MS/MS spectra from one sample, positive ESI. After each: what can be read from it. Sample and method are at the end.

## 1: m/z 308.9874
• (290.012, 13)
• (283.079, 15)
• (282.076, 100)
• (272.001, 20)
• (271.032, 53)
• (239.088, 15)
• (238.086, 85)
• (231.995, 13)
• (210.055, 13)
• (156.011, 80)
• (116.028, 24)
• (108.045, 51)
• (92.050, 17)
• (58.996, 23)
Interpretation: Composition C9H10KN4O2S2+; not identified further. This ion alone may not settle the call. Some main peaks are unassigned, so the spectrum may be mixed. tR 2.3 min.

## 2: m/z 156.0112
• (128.951, 8)
• (128.071, 7)
• (125.003, 29)
• (110.060, 27)
• (109.048, 7)
• (108.045, 99) [C6H6NO+ (loss of OS)]
• (106.992, 15)
• (97.008, 6)
• (93.053, 7)
• (92.050, 100) [C6H6N+ (loss of O2S)]
• (78.998, 5)
• (68.050, 20) [C4H6N+ (loss of C2O2S)]
• (65.039, 36) [C5H5+ (loss of CHNO2S)]
• (55.935, 11)
Interpretation: [M+H-H2O]+ of C6H7NO3S; best candidate, uncertain: Sulfanilic acid, Nc1ccc(S(=O)(=O)O)cc1. The call may need more than this one scan. (p = 0.68). tR 2.3 min.
Structure candidates for C6H7NO3S [M+H-H2O]+, most likely first: Sulfanilic acid, Nc1ccc(S(=O)(=O)O)cc1 68% | not listed 32%

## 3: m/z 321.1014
• (321.101, 62) [C14H17N4O3S+ (precursor)]
• (306.133, 34)
• (292.118, 100)
• (255.123, 20)
• (232.097, 16) [C13H14NO3+ (loss of CH3N3S)]
• (222.113, 48) [C12H16NO3+ (loss of C2HN3S)]
• (204.101, 25) [C10H12N4O+•]
• (204.044, 59) [C6H10N3O3S+ (loss of C8H7N)]
• (198.022, 32) [C8H8NO3S+ (loss of C6H9N3)]
• (176.107, 39) [C11H14NO+ (loss of C3H3N3O2S)]
• (134.060, 34) [C8H8NO+ (loss of C6H9N3O2S)]
• (124.087, 40) [C6H10N3+ (loss of C8H7NO3S)]
• (108.045, 21) [C6H6NO+]
• (74.097, 31) [C4H12N+]
Interpretation: Ion formula probably C14H17N4O3S+. Class: Benzene and substituted derivatives. (p = 0.75). tR 2.4 min.

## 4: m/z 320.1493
• (320.149, 100) [C17H22NO5+ (precursor)]
• (302.139, 6) [C17H20NO4+ (loss of H2O)]
• (299.060, 7)
• (292.117, 12)
• (275.111, 7)
• (274.108, 39) [C15H16NO4+ (loss of C2H6O)]
• (228.102, 5) [C14H14NO2+ (loss of C3H8O3)]
• (204.065, 5) [C11H10NO3+ (loss of C6H12O2)]
• (164.106, 5)
• (152.106, 7) [C9H14NO+ (loss of C8H8O4)]
• (136.112, 10) [C9H14N+ (loss of C8H8O5)]
• (112.076, 28) [C6H10NO+]
• (98.060, 7) [C5H8NO+]
• (74.097, 10) [C4H12N+]
Interpretation: Likely formula C17H21NO5 ([M+H]+, ion C17H22NO5+). (p = 0.88). tR 2.1 min.

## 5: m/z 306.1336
• (233.100, 19)
• (232.097, 100) [C13H14NO3+ (loss of C3H6O2)]
• (232.071, 7)
• (204.065, 5)
• (59.050, 5) [C3H7O+]
Interpretation: Ion formula probably C16H20NO5+. (p = 0.75). tR 2.2 min.

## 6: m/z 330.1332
• (287.147, 10)
• (286.144, 31) [C17H20NO3+ (loss of CO2)]
• (241.105, 18)
• (240.102, 100) [C15H14NO2+ (loss of C3H6O3)]
• (212.106, 10) [C14H14NO+ (loss of C4H6O4)]
• (58.996, 5)
Interpretation: Likely formula C18H19NO5 ([M+H]+, ion C18H20NO5+). (p = 0.73). tR 2.3 min.

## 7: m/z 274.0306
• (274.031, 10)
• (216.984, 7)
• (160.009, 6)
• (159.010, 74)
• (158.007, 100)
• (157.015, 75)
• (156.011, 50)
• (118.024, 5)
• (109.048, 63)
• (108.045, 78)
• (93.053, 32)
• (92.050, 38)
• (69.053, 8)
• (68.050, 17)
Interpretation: Small ions: 108.045 C6H6NO+. tR 2.3 min.

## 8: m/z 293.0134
• (293.014, 100) [C9H10N4NaO2S2+ (precursor)]
• (219.178, 6)
• (199.955, 3) [C3H3N3NaO2S2+ (loss of C6H7N)]
• (160.173, 1)
• (138.055, 1) [C7H8NO2+ (loss of C2H2N3NaS2)]
• (137.002, 4)
• (131.034, 1) [C4H4N4Na+ (loss of C5H6O2S2)]
Interpretation: Composition C9H10N4NaO2S2+; not identified further. Class: Benzene and substituted derivatives. This ion alone may not settle the call. (p = 0.98). tR 2.3 min.

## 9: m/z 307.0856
• (307.085, 100) [C13H15N4O3S+ (precursor)]
• (290.138, 10)
• (241.108, 28) [C13H13N4O+ (loss of H2O2S)]
• (204.044, 56) [C6H10N3O3S+ (loss of C7H5N)]
• (184.006, 43) [C7H6NO3S+ (*S(=O)(=O)c1ccc(NC=O)cc1)]
• (148.050, 24) [C7H6N3O+ (loss of C6H9NO2S)]
• (136.039, 21) [C7H6NO2+ (loss of C6H9N3OS)]
• (125.090, 5)
• (124.087, 52) [C6H10N3+ (*Nc1nc(C)cc(C)n1)]
• (123.079, 25) [C6H9N3+•]
• (120.044, 15) [C7H6NO+ (*c1ccc(NC=O)cc1)]
• (93.034, 9) [C6H5O+]
• (74.097, 8)
• (65.039, 8) [C5H5+]
Interpretation: [M+H]+ of C13H14N4O3S, probably Cc1cc(C)nc(NS(=O)(=O)c2ccc(NC=O)cc2)n1. Class: Benzene and substituted derivatives. (p = 0.72). tR 2.0 min.
Structure candidates for C13H14N4O3S [M+H]+, most likely first: Cc1cc(C)nc(NS(=O)(=O)c2ccc(NC=O)cc2)n1 72% | not listed 28%

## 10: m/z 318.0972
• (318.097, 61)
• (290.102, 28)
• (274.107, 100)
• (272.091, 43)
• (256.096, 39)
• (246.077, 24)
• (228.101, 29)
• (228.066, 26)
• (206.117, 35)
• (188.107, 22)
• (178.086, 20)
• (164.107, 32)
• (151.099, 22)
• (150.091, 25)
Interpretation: Composition C16H16NO6+; not identified further. tR 2.1 min.

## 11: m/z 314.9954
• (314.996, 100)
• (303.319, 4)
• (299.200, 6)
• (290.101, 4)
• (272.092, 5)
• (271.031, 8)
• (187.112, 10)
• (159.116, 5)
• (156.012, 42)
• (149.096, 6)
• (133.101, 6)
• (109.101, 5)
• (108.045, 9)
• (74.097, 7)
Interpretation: Small ions: 109.101 C8H13+, 108.045 C6H6NO+, 74.097 C4H12N+. tR 2.4 min.

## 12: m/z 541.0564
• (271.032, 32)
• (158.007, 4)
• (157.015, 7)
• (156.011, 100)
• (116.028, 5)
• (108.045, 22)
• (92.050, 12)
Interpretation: Small ions: 108.045 C6H6NO+, 92.050 C6H6N+. tR 2.3 min.

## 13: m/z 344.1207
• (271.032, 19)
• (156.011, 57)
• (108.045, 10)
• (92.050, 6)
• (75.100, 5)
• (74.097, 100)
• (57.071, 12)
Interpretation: Small ions: 108.045 C6H6NO+, 92.050 C6H6N+. tR 2.3 min.

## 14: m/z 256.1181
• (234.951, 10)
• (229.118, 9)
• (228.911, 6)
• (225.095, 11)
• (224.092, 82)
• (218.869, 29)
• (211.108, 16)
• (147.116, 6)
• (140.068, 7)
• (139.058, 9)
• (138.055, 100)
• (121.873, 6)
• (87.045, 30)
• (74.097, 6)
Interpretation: Mass differences fit CH4O to 224.092. Candidate ion formulas, none certain: C12H18NO5+ 0.55. If C12H18NO5+: assigned ions: 224.092 C11H14NO4+, 147.116 C11H15+, 138.055 C7H8NO2+, 87.045 C4H7O2+, 74.097 C4H12N+. tR 2.3 min.

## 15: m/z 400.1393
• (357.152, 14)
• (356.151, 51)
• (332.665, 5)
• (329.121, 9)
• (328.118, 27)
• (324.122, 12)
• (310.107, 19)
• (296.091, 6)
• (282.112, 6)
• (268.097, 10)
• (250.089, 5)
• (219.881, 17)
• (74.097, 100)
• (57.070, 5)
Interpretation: Mass differences fit CO2 to 356.151, C5H8O4 to 268.097. Small ions: 57.070 C4H9+. tR 2.2 min.

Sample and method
MS platform: Q Exactive HF
Study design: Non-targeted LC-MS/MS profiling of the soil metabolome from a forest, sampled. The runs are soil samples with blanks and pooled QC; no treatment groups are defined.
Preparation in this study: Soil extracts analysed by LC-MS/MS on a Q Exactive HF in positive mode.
Run type: pooled QC
Project: Tuebingen Forest Soil Meta-Metabolome
Accession: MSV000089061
